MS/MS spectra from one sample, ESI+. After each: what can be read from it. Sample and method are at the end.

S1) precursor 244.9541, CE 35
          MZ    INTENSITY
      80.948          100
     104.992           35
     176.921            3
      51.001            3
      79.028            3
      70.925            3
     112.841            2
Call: Likely salt cluster ion: C4H6O4ClNa4+. It comes off at 10.8 min.

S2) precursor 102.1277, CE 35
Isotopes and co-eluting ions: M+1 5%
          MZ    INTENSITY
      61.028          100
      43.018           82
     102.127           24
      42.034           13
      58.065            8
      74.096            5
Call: Ion formula C6H16N+; adduct and structure open. Some main peaks are unassigned, so the spectrum may be mixed. It comes off at 10.8 min.

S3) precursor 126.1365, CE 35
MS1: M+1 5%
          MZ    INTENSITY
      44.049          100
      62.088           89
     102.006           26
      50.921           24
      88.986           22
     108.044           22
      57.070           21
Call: Unassigned. It comes off at 10.8 min.

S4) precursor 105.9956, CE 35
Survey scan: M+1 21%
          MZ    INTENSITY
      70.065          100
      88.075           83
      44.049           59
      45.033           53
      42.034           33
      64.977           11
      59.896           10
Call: Low-mass fragments fit 42.034 C2H4N+. It comes off at 10.8 min.

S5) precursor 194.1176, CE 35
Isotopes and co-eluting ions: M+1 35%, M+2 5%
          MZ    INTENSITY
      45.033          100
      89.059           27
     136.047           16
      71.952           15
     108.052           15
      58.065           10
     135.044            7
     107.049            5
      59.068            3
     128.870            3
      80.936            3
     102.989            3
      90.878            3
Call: Low-mass fragments fit 89.059 C4H9O2+, 58.065 C3H8N+, 45.033 C2H5O+. It comes off at 10.8 min.

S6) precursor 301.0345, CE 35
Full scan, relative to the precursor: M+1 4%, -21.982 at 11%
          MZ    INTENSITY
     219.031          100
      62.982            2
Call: Tentative formulas, best first: C10H14NaO7S+ (score 0.23, explains 66%). It comes off at 10.8 min.

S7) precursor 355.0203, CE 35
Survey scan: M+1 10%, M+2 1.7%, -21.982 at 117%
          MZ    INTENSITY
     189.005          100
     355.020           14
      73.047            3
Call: Tentative formulas, best first: C11H12N2NaO8S+ (score 0.13, explains 69%). It comes off at 10.8 min.

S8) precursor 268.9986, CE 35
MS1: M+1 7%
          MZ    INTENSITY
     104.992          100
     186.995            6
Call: Likely salt cluster ion: C6H9O6Na4+. It comes off at 10.8 min.

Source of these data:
Organism: Homo sapiens
Acquired on: Thermo Orbitrap Fusion Lumos Tribrid
Study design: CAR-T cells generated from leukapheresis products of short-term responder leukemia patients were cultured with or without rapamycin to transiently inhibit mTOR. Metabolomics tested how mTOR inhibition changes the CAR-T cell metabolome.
Material: CAR-T cells
Treatment: rapamycin (mTOR inhibitor)
Method: HILIC positive mode
Health: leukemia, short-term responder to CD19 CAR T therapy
Sample metadata: outcome: Short term responders
Study: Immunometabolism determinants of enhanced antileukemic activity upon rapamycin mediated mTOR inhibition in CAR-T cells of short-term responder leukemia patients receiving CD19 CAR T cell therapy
